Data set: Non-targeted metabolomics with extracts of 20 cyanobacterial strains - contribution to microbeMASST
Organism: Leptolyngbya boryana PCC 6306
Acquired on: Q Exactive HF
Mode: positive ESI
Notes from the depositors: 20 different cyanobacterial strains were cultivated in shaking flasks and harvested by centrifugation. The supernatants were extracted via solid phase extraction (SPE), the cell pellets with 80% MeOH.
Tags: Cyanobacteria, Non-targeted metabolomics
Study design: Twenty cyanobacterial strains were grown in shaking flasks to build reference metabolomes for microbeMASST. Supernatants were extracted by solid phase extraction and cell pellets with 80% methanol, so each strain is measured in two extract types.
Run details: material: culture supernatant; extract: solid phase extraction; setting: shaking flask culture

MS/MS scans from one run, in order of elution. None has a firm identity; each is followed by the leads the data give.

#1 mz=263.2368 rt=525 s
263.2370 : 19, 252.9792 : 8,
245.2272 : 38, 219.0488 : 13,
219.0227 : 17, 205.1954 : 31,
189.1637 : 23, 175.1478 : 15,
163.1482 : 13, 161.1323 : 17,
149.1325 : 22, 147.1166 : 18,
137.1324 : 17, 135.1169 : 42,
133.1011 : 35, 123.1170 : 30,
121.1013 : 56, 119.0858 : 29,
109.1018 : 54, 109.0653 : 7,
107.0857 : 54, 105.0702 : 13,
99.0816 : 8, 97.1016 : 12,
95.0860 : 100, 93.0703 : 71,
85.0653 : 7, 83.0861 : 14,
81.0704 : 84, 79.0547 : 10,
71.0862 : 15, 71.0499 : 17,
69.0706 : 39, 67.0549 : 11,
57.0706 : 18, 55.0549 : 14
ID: Ion formula C18H31O+; adduct and structure open. Likely class: Fatty Acyls.
Fragment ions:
  263.2370 precursor
  245.2272 C18H29+ (loss of H2O)
  205.1954 C15H25+ (loss of C3H6O)
  189.1637 C14H21+ (loss of C4H10O)
  175.1478 C13H19+ (loss of C5H12O)
  163.1482 C12H19+ (loss of C6H12O)
  161.1323 C12H17+ (loss of C6H14O)
  149.1325 C11H17+ (loss of C7H14O)
  147.1166 C11H15+ (loss of C7H16O)
  137.1324 C10H17+ (loss of C8H14O)
  135.1169 C10H15+ (loss of C8H16O)
  133.1011 C10H13+ (loss of C8H18O)
  123.1170 C9H15+ (loss of C9H16O)
  121.1013 C9H13+ (loss of C9H18O)
  119.0858 C9H11+ (loss of C9H20O)
  109.1018 C8H13+ (loss of C10H18O)
  109.0653 C7H9O+ (loss of C11H22)
  107.0857 C8H11+ (loss of C10H20O)
  105.0702 C8H9+ (loss of C10H22O)
  99.0816 C6H11O+ (loss of C12H20)
  97.1016 C7H13+ (loss of C11H18O)
  95.0860 C7H11+ (loss of C11H20O)
  93.0703 C7H9+ (loss of C11H22O)
  85.0653 C5H9O+ (loss of C13H22)
  83.0861 C6H11+ (loss of C12H20O)
  81.0704 C6H9+ (loss of C12H22O)
  79.0547 C6H7+ (loss of C12H24O)
  71.0862 C5H11+ (loss of C13H20O)
  71.0499 C4H7O+ (loss of C14H24)
  69.0706 C5H9+ (loss of C13H22O)
  67.0549 C5H7+ (loss of C13H24O)
  57.0706 C4H9+
  55.0549 C4H7+

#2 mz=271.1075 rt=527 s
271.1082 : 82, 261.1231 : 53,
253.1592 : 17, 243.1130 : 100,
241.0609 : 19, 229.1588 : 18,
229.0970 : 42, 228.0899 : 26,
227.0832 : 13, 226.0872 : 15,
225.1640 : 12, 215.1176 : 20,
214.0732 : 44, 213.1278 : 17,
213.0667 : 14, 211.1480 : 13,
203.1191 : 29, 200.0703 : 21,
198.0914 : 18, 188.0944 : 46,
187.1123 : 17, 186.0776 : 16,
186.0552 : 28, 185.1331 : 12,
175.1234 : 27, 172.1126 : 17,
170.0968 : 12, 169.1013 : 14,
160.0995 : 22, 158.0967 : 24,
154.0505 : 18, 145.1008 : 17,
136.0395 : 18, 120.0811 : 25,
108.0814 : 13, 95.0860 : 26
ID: Tentative composition C15H15N2O3+. This ion alone may not settle the call.
Fragment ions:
  271.1082 precursor
  243.1130 C14H15N2O2+ (loss of CO)
  241.0609 C13H9N2O3+ (loss of C2H6)
  229.0970 C13H13N2O2+ (loss of C2H2O)
  228.0899 C13H12N2O2+•
  226.0872 C14H12NO2+ (loss of CH3NO)
  215.1176 C13H15N2O+ (loss of C2O2)
  213.0667 C12H9N2O2+ (loss of C3H6O)
  200.0703 C12H10NO2+ (loss of C3H5NO)
  198.0914 C13H12NO+ (loss of C2H3NO2)
  188.0944 C11H12N2O+•
  187.1123 C13H15O+ (loss of C2N2O2)
  186.0552 C11H8NO2+ (loss of C4H7NO)
  172.1126 C12H14N+ (loss of C3HNO3)
  170.0968 C12H12N+ (loss of C3H3NO3)
  169.1013 C13H13+ (loss of C2H2N2O3)
  160.0995 C10H12N2+•
  158.0967 C11H12N+ (loss of C4H3NO3)
  154.0505 C7H8NO3+ (loss of C8H7N)
  145.1008 C11H13+ (loss of C4H2N2O3)
  136.0395 C7H6NO2+ (loss of C8H9NO)
  120.0811 C8H10N+ (loss of C7H5NO3)
  108.0814 C7H10N+ (loss of C8H5NO3)
  95.0860 C7H11+ (loss of C8H4N2O3)

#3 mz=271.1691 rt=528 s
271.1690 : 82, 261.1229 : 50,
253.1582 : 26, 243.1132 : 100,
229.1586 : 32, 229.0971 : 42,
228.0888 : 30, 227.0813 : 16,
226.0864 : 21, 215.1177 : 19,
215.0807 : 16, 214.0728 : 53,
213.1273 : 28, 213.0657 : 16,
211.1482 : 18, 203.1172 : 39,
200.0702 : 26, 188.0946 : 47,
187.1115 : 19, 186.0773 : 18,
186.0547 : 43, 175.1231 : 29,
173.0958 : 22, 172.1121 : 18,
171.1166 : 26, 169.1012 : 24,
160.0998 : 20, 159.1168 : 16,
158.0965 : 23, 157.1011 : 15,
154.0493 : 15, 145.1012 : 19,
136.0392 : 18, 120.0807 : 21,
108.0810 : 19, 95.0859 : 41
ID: Precursor loses H2O to 253.1582, C2H2O to 229.1586, C2H4O2 to 211.1482. Low-mass fragments fit 169.1012 C13H13+, 145.1012 C11H13+, 120.0807 C8H10N+, 108.0810 C7H10N+, 95.0859 C7H11+.

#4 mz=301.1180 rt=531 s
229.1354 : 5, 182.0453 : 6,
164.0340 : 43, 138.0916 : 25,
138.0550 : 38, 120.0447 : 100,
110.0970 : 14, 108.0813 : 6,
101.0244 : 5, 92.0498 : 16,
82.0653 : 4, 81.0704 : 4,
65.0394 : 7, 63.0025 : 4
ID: Tentative composition C16H17N2O4+.
Fragment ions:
  182.0453 C8H8NO4+ (loss of C8H9N)
  164.0340 C8H6NO3+ (loss of C8H11NO)
  138.0916 C8H12NO+ (loss of C8H5NO3)
  138.0550 C7H8NO2+ (loss of C9H9NO2)
  120.0447 C7H6NO+ (loss of C9H11NO3)
  110.0970 C7H12N+ (loss of C9H5NO4)
  108.0813 C7H10N+ (loss of C9H7NO4)
  101.0244 C4H5O3+
  92.0498 C6H6N+
  82.0653 C5H8N+
  81.0704 C6H9+
  65.0394 C5H5+

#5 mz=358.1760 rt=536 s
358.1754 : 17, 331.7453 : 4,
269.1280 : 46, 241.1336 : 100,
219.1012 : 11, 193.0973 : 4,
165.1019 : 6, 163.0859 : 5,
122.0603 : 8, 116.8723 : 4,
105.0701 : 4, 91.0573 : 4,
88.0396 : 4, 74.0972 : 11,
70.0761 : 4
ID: Tentative composition C19H24N3O4+.
Fragment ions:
  358.1754 precursor
  241.1336 C15H17N2O+ (loss of C4H7NO3)
  219.1012 C11H13N3O2+•
  165.1019 C9H13N2O+ (loss of C10H11NO3)
  122.0603 C7H8NO+
  74.0972 C4H12N+

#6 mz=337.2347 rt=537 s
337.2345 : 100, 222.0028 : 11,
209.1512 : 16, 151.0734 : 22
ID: C18H34NaO4+; most likely C18H34O4 as [M+Na]+. No structure assigned.
Candidates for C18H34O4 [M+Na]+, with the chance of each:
  Dibutyl sebacate, CCCCOC(=O)CCCCCCCCC(=O)OCCCC: 0.10
  something else: 0.90
Fragment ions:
  337.2345 precursor
  209.1512 C11H22NaO2+ (loss of C7H12O2)
  151.0734 C7H12NaO2+ (loss of C11H22O2)

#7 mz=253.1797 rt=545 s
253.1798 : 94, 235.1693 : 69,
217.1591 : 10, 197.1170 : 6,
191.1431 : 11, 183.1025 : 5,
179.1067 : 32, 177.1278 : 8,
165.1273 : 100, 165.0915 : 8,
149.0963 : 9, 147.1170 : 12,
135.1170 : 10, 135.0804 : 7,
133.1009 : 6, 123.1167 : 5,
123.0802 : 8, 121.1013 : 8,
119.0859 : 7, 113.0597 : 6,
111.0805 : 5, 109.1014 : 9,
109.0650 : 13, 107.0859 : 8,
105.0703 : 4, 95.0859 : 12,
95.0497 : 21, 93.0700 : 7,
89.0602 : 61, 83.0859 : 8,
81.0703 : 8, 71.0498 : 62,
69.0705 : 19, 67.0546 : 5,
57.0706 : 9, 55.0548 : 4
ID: C15H25O3+; most likely C15H24O3 as [M+H]+. No structure assigned.
Fragment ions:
  253.1798 precursor
  235.1693 C15H23O2+ (loss of H2O)
  217.1591 C15H21O+ (loss of 2 H2O)
  197.1170 C11H17O3+ (loss of C4H8)
  191.1431 C13H19O+ (loss of C2H6O2)
  183.1025 C10H15O3+ (loss of C5H10)
  179.1067 C11H15O2+ (loss of C4H10O)
  177.1278 C12H17O+ (loss of C3H8O2)
  165.1273 C11H17O+ (loss of C4H8O2)
  165.0915 C10H13O2+ (loss of C5H12O)
  149.0963 C10H13O+ (loss of C5H12O2)
  147.1170 C11H15+ (loss of C4H10O3)
  135.1170 C10H15+ (loss of C5H10O3)
  135.0804 C9H11O+ (loss of C6H14O2)
  133.1009 C10H13+ (loss of C5H12O3)
  123.1167 C9H15+ (loss of C6H10O3)
  123.0802 C8H11O+ (loss of C7H14O2)
  121.1013 C9H13+ (loss of C6H12O3)
  119.0859 C9H11+ (loss of C6H14O3)
  113.0597 C6H9O2+ (loss of C9H16O)
  111.0805 C7H11O+ (loss of C8H14O2)
  109.1014 C8H13+ (loss of C7H12O3)
  109.0650 C7H9O+ (loss of C8H16O2)
  107.0859 C8H11+ (loss of C7H14O3)
  105.0703 C8H9+ (loss of C7H16O3)
  95.0859 C7H11+ (loss of C8H14O3)
  95.0497 C6H7O+ (loss of C9H18O2)
  93.0700 C7H9+ (loss of C8H16O3)
  83.0859 C6H11+ (loss of C9H14O3)
  81.0703 C6H9+ (loss of C9H16O3)
  71.0498 C4H7O+ (loss of C11H18O2)
  69.0705 C5H9+ (loss of C10H16O3)
  67.0546 C5H7+ (loss of C10H18O3)
  57.0706 C4H9+ (loss of C11H16O3)
  55.0548 C4H7+ (loss of C11H18O3)

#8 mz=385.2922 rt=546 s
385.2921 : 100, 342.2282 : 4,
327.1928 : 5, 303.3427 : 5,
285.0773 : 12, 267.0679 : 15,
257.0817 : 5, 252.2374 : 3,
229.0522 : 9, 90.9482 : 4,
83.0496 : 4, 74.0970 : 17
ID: Low-mass fragments fit 83.0496 C5H7O+, 74.0970 C4H12N+.

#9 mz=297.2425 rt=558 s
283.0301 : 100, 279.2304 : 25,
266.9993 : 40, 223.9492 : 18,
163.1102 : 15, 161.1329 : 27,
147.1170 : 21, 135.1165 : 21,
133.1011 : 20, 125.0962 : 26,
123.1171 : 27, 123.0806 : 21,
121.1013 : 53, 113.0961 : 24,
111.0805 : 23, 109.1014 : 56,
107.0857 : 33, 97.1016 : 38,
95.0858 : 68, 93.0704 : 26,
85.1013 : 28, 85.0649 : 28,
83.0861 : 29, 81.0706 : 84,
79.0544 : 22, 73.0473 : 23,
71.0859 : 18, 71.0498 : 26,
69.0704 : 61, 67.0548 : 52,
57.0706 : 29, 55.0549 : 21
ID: Ion formula C18H33O3+; adduct and structure open.
Fragment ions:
  161.1329 C12H17+ (loss of C6H16O3)
  147.1170 C11H15+ (loss of C7H18O3)
  135.1165 C10H15+ (loss of C8H18O3)
  133.1011 C10H13+ (loss of C8H20O3)
  125.0962 C8H13O+ (loss of C10H20O2)
  123.1171 C9H15+ (loss of C9H18O3)
  123.0806 C8H11O+ (loss of C10H22O2)
  121.1013 C9H13+ (loss of C9H20O3)
  113.0961 C7H13O+ (loss of C11H20O2)
  111.0805 C7H11O+ (loss of C11H22O2)
  109.1014 C8H13+ (loss of C10H20O3)
  107.0857 C8H11+ (loss of C10H22O3)
  97.1016 C7H13+
  95.0858 C7H11+
  93.0704 C7H9+
  85.1013 C6H13+
  85.0649 C5H9O+
  83.0861 C6H11+
  81.0706 C6H9+
  79.0544 C6H7+
  71.0859 C5H11+
  71.0498 C4H7O+
  69.0704 C5H9+
  67.0548 C5H7+
  57.0706 C4H9+
  55.0549 C4H7+

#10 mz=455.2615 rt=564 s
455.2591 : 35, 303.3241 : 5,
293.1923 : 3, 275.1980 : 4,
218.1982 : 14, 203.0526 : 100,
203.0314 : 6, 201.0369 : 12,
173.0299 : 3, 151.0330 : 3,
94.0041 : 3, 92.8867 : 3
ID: C22H40NaO8+; most likely C22H40O8 as [M+Na]+. No structure assigned.
Fragment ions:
  455.2591 precursor
  275.1980 C16H28NaO2+ (loss of C6H12O6)
  203.0526 C6H12NaO6+
  201.0369 C6H10NaO6+

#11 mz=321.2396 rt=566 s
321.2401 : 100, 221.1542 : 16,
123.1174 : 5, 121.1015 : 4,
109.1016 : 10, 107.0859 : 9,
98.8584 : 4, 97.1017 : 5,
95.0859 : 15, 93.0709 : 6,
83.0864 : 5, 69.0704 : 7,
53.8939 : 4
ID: Ion formula C18H34NaO3+; adduct and structure open. This ion alone may not settle the call.
Fragment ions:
  321.2401 precursor
  123.1174 C9H15+ (loss of C9H19NaO3)
  121.1015 C9H13+
  109.1016 C8H13+
  107.0859 C8H11+
  97.1017 C7H13+
  95.0859 C7H11+
  93.0709 C7H9+
  83.0864 C6H11+
  69.0704 C5H9+

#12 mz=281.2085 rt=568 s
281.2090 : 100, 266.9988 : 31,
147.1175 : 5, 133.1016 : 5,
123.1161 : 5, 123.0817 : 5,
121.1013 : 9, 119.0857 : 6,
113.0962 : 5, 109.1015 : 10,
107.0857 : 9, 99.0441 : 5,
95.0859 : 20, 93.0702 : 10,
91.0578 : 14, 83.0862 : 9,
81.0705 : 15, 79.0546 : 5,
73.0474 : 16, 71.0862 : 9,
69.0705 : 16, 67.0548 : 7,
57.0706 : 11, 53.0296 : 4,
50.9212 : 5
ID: Low-mass fragments fit 113.0962 C7H13O+, 83.0862 C6H11+, 81.0705 C6H9+, 79.0546 C6H7+, 71.0862 C5H11+, 69.0705 C5H9+, 67.0548 C5H7+.

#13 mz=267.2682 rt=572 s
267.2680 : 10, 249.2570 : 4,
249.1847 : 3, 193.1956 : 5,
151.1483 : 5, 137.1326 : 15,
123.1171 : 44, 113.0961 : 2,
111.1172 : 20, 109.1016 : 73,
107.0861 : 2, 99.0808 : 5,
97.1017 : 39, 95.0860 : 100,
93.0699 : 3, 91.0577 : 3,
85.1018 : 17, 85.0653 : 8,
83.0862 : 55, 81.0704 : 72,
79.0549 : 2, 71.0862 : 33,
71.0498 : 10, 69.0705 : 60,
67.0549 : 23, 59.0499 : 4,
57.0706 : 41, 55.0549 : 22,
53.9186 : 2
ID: Ion formula C18H35O+; adduct and structure open.
Fragment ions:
  267.2680 precursor
  193.1956 C14H25+ (loss of C4H10O)
  151.1483 C11H19+ (loss of C7H16O)
  137.1326 C10H17+ (loss of C8H18O)
  123.1171 C9H15+ (loss of C9H20O)
  111.1172 C8H15+ (loss of C10H20O)
  109.1016 C8H13+ (loss of C10H22O)
  99.0808 C6H11O+ (loss of C12H24)
  97.1017 C7H13+ (loss of C11H22O)
  95.0860 C7H11+ (loss of C11H24O)
  85.1018 C6H13+ (loss of C12H22O)
  85.0653 C5H9O+ (loss of C13H26)
  83.0862 C6H11+ (loss of C12H24O)
  81.0704 C6H9+ (loss of C12H26O)
  71.0862 C5H11+ (loss of C13H24O)
  71.0498 C4H7O+ (loss of C14H28)
  69.0705 C5H9+ (loss of C13H26O)
  67.0549 C5H7+
  59.0499 C3H7O+
  57.0706 C4H9+
  55.0549 C4H7+

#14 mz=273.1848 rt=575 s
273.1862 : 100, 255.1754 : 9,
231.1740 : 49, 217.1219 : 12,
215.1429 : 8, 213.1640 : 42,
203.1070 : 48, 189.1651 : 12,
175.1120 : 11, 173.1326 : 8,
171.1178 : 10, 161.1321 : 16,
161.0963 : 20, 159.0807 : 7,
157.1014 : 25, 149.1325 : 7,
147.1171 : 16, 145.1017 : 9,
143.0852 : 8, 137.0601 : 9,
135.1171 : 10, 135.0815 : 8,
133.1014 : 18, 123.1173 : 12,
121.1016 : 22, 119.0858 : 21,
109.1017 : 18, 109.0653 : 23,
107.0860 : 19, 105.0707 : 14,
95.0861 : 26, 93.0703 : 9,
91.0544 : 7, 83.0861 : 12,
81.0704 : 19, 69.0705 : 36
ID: Ion formula C18H25O2+; adduct and structure open.
Fragment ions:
  273.1862 precursor
  255.1754 C18H23O+ (loss of H2O)
  215.1429 C15H19O+ (loss of C3H6O)
  213.1640 C16H21+ (loss of C2H4O2)
  203.1070 C13H15O2+ (loss of C5H10)
  189.1651 C14H21+ (loss of C4H4O2)
  175.1120 C12H15O+ (loss of C6H10O)
  173.1326 C13H17+ (loss of C5H8O2)
  171.1178 C13H15+ (loss of C5H10O2)
  161.1321 C12H17+ (loss of C6H8O2)
  161.0963 C11H13O+ (loss of C7H12O)
  159.0807 C11H11O+ (loss of C7H14O)
  157.1014 C12H13+ (loss of C6H12O2)
  149.1325 C11H17+ (loss of C7H8O2)
  147.1171 C11H15+ (loss of C7H10O2)
  145.1017 C11H13+ (loss of C7H12O2)
  143.0852 C11H11+ (loss of C7H14O2)
  137.0601 C8H9O2+ (loss of C10H16)
  135.1171 C10H15+ (loss of C8H10O2)
  135.0815 C9H11O+ (loss of C9H14O)
  133.1014 C10H13+ (loss of C8H12O2)
  123.1173 C9H15+ (loss of C9H10O2)
  121.1016 C9H13+ (loss of C9H12O2)
  119.0858 C9H11+ (loss of C9H14O2)
  109.1017 C8H13+ (loss of C10H12O2)
  109.0653 C7H9O+ (loss of C11H16O)
  107.0860 C8H11+ (loss of C10H14O2)
  105.0707 C8H9+ (loss of C10H16O2)
  95.0861 C7H11+ (loss of C11H14O2)
  93.0703 C7H9+ (loss of C11H16O2)
  91.0544 C7H7+ (loss of C11H18O2)
  83.0861 C6H11+ (loss of C12H14O2)
  81.0704 C6H9+ (loss of C12H16O2)
  69.0705 C5H9+

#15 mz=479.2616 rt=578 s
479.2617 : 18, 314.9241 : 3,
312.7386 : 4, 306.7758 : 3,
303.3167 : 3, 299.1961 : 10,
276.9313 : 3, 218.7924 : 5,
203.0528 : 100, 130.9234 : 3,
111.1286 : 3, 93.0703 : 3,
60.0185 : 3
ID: C24H40NaO8+; most likely C24H40O8 as [M+Na]+. No structure assigned. This ion alone may not settle the call.
Fragment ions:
  479.2617 precursor
  203.0528 C6H12NaO6+

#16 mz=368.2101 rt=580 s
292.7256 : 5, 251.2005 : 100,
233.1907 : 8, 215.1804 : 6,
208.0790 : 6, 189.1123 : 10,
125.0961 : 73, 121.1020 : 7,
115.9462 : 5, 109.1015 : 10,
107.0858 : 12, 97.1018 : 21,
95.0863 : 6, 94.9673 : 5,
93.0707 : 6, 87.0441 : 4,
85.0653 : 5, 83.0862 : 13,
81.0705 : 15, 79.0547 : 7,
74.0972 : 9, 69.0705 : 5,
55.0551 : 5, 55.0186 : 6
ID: Low-mass fragments fit 125.0961 C8H13O+, 121.1020 C9H13+, 109.1015 C8H13+, 107.0858 C8H11+, 97.1018 C7H13+, 95.0863 C7H11+, 85.0653 C5H9O+, 83.0862 C6H11+, 81.0705 C6H9+, 79.0547 C6H7+.
